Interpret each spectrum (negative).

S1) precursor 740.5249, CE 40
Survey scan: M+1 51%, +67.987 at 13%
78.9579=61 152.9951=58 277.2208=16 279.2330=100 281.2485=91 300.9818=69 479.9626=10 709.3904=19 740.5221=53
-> Composition C41H75NO8P-; not identified further. Retention time: 7.2 min.

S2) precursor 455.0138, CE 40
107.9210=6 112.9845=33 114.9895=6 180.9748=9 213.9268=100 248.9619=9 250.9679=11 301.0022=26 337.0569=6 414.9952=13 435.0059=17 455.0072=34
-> Reads as inorganic or metal-containing ion. The spectrum may be mixed. Retention time: 7.3 min.

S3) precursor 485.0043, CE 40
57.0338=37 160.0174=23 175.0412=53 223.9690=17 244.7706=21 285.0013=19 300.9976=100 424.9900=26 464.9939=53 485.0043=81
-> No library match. No confident formula. Mass differences fit HF to 464.9939. The spectrum may be mixed. Retention time: 7.3 min.

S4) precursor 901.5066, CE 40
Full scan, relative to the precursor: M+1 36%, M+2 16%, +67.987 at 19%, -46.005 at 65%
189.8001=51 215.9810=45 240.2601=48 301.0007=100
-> Ion formula probably C44H79NaO15P-. This ion alone may not settle the call. Retention time: 7.3 min.

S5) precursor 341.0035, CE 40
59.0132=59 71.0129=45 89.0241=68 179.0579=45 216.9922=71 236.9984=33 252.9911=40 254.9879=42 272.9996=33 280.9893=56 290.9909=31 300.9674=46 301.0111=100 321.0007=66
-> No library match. No confident formula. The spectrum may be mixed. Retention time: 7.3 min.

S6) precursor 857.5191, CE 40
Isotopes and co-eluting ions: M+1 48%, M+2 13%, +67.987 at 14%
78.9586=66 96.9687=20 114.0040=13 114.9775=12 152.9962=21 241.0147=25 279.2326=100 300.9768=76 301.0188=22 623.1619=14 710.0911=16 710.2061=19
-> Ion formula probably C45H78O13P-. This scan alone may not settle the call. Retention time: 7.3 min.

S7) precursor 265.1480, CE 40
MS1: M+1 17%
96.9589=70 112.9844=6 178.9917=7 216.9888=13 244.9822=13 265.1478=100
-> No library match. Tentative formulas, best first: C12H25O4S-, score 0.09. Retention time: 7.3 min.

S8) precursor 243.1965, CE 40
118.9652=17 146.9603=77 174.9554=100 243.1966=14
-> Reads as inorganic or metal-containing ion. The spectrum may be mixed. Retention time: 7.2 min.

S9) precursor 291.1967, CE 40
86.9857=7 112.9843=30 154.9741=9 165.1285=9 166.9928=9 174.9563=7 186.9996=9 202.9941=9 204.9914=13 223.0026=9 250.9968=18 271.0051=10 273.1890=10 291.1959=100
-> Composition C18H27O3-; not identified further. This scan alone may not settle the call. The spectrum may be mixed. Retention time: 7.3 min.

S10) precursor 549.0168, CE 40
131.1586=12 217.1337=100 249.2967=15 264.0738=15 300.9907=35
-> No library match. Tentative formulas, best first: C14H19N2O17P2-, score 0.11. The spectrum may be mixed. Retention time: 7.3 min.

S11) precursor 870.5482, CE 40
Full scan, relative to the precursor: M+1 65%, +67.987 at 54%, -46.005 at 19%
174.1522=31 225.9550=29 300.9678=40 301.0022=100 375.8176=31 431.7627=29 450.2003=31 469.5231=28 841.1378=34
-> Ion formula probably C46H81NO12P-. This scan alone may not settle the call. Some main peaks are unassigned, so the spectrum may be mixed. Retention time: 7.3 min.

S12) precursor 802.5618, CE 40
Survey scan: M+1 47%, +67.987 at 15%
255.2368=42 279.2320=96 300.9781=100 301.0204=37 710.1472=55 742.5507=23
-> Composition C43H81NO10P-; not identified further. This scan alone may not settle the call. Retention time: 7.3 min.

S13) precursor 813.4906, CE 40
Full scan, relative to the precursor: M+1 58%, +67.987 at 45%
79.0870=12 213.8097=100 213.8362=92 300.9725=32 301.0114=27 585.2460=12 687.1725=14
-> Ion formula probably C43H74O12P-. This ion alone may not settle the call. Some main peaks are unassigned, so the spectrum may be mixed. Retention time: 7.2 min.

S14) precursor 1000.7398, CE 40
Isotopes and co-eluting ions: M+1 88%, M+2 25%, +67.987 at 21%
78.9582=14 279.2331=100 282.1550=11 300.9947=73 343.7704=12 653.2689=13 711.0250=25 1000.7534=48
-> Ion formula probably C59H103NO9P-. This scan alone may not settle the call. Retention time: 7.3 min.

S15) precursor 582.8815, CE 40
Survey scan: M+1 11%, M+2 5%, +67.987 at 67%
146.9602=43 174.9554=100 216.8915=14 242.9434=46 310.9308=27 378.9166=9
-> Reads as inorganic or metal-containing ion. Retention time: 7.3 min.

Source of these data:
Organism or sample type: Triticum aestivum
MS platform: Thermo Q Exactive HF-X Orbitrap
Preparation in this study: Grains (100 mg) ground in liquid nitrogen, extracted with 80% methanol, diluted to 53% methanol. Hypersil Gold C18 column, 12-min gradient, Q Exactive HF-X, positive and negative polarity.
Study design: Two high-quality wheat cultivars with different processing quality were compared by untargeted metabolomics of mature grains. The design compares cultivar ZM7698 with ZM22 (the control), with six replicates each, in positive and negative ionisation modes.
Strain: Zhengmai 7698
Extract: 80% methanol
Material: grain
Method: negative polarity, C18
Data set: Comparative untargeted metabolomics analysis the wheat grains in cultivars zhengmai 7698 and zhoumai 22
